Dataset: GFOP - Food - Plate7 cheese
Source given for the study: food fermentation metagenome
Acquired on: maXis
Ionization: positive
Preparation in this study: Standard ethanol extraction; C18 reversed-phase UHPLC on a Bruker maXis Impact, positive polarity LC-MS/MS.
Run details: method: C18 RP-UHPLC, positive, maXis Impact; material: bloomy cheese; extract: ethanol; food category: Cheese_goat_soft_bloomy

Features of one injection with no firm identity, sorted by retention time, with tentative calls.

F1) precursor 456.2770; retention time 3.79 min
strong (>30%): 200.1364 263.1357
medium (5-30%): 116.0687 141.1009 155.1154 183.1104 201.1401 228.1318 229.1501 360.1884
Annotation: No annotation.

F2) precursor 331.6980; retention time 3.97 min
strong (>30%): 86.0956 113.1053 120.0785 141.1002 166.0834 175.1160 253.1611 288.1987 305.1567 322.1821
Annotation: Not annotated.

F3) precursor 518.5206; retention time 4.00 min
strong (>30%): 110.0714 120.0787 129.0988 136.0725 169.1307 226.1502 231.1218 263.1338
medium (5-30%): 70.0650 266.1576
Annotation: By mass alone: 110.0714 C5H8N3+, 70.0650 C4H8N+. Often a marker: 110.0714 (histidine immonium), 70.0650 (proline immonium); isomers are possible.

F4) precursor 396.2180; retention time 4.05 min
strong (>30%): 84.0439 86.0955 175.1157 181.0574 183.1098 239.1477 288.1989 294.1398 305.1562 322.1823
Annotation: By mass alone: 84.0439 C4H6NO+. Often a marker: 84.0439 (glutamate or glutamine fragment); isomers are possible.

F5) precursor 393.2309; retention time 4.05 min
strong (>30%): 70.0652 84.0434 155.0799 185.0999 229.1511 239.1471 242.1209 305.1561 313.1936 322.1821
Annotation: By mass alone: 70.0652 C4H8N+. Often a marker: 70.0652 (proline immonium); isomers are possible.

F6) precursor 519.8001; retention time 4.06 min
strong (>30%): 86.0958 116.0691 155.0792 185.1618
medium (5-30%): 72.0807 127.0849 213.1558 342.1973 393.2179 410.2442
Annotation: By mass alone: 72.0807 C4H10N+.

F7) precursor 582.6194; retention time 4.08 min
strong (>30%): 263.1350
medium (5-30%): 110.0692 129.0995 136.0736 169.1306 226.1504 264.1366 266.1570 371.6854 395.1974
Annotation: Unknown.

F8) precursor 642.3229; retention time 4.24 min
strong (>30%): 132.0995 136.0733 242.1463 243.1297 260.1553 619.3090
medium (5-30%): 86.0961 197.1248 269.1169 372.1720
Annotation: By mass alone: 86.0961 C5H12N+. Often a marker: 86.0961 (leucine or isoleucine immonium); isomers are possible.

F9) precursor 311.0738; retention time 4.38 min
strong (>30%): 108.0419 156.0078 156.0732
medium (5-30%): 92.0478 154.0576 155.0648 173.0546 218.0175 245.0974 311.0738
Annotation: Unassigned.

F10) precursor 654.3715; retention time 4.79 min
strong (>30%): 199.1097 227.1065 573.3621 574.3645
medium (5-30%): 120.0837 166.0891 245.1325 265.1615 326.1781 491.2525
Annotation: Unknown.

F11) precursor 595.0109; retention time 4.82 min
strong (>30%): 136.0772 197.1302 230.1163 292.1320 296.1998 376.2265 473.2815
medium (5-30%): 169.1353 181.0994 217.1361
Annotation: Unassigned.

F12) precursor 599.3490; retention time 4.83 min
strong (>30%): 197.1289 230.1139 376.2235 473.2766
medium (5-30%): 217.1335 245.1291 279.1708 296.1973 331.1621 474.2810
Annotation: Not annotated.

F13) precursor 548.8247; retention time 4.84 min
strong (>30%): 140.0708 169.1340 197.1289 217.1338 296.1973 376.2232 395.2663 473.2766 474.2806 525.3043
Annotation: By mass alone: 169.1340 C9H17N2O+, 140.0708 C7H10NO2+.

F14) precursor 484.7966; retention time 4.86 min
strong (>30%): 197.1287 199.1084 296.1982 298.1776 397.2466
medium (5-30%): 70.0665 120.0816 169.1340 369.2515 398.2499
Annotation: By mass alone: 169.1340 C9H17N2O+.

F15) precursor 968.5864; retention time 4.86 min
strong (>30%): 473.2783 [C26H33N8O+] 496.3156 968.5867 [precursor]
medium (5-30%): 298.1776 [C15H20N7+] 397.2465 [C20H29N8O+] 398.2502 474.2816 497.3188 572.3469
weak (<5%): 468.3210
Annotation: Tentatively CC(C)CC(NC(=O)C(Cc1ccccc1)NC(=O)C1CCCN1C(=O)C1CCCN1C(=O)C(NC(=O)C(NC(=O)C(NC(=O)C1CCCN1C(=O)C(N)C(C)O)C(C)C)C(C)C)C(C)C)C(=O)O or a related isomer (C49H77N9O11, [M+H]+). Likely class: Polypeptides.
Chance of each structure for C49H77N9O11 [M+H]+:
- CC(C)CC(NC(=O)C(Cc1ccccc1)NC(=O)C1CCCN1C(=O)C1CCCN1C(=O)C(NC(=O)C(NC(=O)C(NC(=O)C1CCCN1C(=O)C(N)C(C)O)C(C)C)C(C)C)C(C)C)C(=O)O: 0.38
- none of these: 0.62

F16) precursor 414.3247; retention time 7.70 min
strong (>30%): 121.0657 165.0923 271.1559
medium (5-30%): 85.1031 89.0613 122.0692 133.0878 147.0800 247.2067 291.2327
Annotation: By mass alone: 147.0800 C10H11O+.

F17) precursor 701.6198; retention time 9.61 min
strong (>30%): 384.3271 [C26H42NO+] 401.3529 [C26H45N2O+]
medium (5-30%): 355.3018 385.3295 402.3590 665.6003 [C44H77N2O2+ (2 H2O lost)] 666.6086 698.9735 699.4778 699.9846
Annotation: Ion formula probably C44H81N2O4+.
Chance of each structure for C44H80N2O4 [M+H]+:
- CCCCCCC(O)CCCCCCCCCCC(=O)NCc1cccc(CNC(=O)CCCCCCCCCCC(O)CCCCCC)c1: 0.28
- CCCCCCC(O)CCCCCCCCCCC(=O)NCc1ccc(CNC(=O)CCCCCCCCCCC(O)CCCCCC)cc1: 0.17
- CCCCCCCC(O)CCCCCCCCCC(=O)NCc1cccc(CNC(=O)CCCCCCCCCC(O)CCCCCCC)c1: 0.03
- none of these: 0.52

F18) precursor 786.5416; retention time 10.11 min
strong (>30%): 786.5408 [precursor]
medium (5-30%): 184.0736 [C5H15NO4P+]
weak (<5%): 117.0918 [C6H13O2+] 157.1241 284.8153 447.2957 505.3328 [C33H45O4+] 621.4175 [C35H60NO6P+•] 679.4652
Annotation: Ion formula probably C46H77NO7P+. This scan alone may not settle the call.

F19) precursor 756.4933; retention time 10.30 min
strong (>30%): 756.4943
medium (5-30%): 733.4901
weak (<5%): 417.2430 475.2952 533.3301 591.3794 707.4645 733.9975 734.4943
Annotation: Ion formula probably C44H71NO7P+. This scan alone may not settle the call.

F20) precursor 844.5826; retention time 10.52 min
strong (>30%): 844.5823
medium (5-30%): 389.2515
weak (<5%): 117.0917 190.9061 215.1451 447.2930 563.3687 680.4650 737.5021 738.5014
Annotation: Ion formula probably C47H84NNaO8P+. This scan alone may not settle the call.

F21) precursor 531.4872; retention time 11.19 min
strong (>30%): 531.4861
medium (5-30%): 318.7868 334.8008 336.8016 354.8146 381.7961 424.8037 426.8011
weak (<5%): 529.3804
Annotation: Ion formula probably C32H64N2NaO2+. Another ion of the same compound would help confirm this.

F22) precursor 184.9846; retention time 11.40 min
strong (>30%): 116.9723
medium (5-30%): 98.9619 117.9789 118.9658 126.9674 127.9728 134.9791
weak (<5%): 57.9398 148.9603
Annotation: Likely inorganic or metal-containing ion.

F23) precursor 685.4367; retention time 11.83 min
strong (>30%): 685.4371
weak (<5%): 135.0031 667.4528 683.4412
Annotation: Ion formula probably C42H63NaO4P+. Another ion of the same compound would help confirm this.

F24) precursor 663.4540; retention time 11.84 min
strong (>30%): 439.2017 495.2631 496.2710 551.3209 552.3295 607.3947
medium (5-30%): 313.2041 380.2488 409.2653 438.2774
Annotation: Likely Tris(2,4-di-tert-butylphenyl)phosphate, CC(C)(C)c1ccc(OP(=O)(Oc2ccc(C(C)(C)C)cc2C(C)(C)C)Oc2ccc(C(C)(C)C)cc2C(C)(C)C)c(C(C)(C)C)c1 (C42H63O4P, [M+H]+).

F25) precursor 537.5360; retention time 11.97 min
strong (>30%): 282.2802 [C18H36NO+]
medium (5-30%): 281.2944 [C18H37N2+] 283.2835 299.3078
weak (<5%): 135.0014 284.2882 300.3093 310.3123 535.3259 537.5390 [precursor]
Annotation: Tentatively N-[2-(hexadecanoylamino)ethyl]hexadecanamide, CCCCCCCCCCCCCCCC(=O)NCCNC(=O)CCCCCCCCCCCCCCC or a related isomer (C34H68N2O2, [M+H]+). Likely class: Fatty Acyls. This scan alone may not settle the call.
Chance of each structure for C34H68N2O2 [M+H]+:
- N-[2-(hexadecanoylamino)ethyl]hexadecanamide, CCCCCCCCCCCCCCCC(=O)NCCNC(=O)CCCCCCCCCCCCCCC: 0.59
- none of these: 0.41

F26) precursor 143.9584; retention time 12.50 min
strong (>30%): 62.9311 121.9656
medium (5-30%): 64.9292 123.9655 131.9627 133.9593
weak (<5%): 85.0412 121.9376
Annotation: Likely inorganic or metal-containing ion.

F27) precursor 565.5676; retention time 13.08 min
strong (>30%): 282.2785 [C18H36NO+] 310.3106 [C20H40NO+] 327.3377 [C20H43N2O+]
medium (5-30%): 281.2978 283.2817 299.3062 [C18H39N2O+] 300.3114 309.3254 311.3130 565.5671 [precursor]
Annotation: Tentatively N-[2-(hexadecanoylamino)ethyl]octadecanamide, CCCCCCCCCCCCCCCCCC(=O)NCCNC(=O)CCCCCCCCCCCCCCC or a related isomer (C36H72N2O2, [M+H]+).
Chance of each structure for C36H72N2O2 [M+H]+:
- N-[2-(hexadecanoylamino)ethyl]octadecanamide, CCCCCCCCCCCCCCCCCC(=O)NCCNC(=O)CCCCCCCCCCCCCCC: 0.58
- none of these: 0.42

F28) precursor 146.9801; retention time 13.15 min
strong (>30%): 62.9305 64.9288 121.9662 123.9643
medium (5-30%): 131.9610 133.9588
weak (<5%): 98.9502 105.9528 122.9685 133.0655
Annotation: Likely inorganic or metal-containing ion.

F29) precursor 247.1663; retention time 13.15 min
strong (>30%): 124.0867 [C6H10N3+]
medium (5-30%): 107.0604 [C6H7N2+] 125.0896 148.0868 [C8H10N3+ (C4H9N3 lost)] 165.1137 [C8H13N4+ (C4H6N2 lost)]
weak (<5%): 83.0615 149.0874 187.0952 189.1148 206.1389
Annotation: Ion formula probably C12H19N6+.
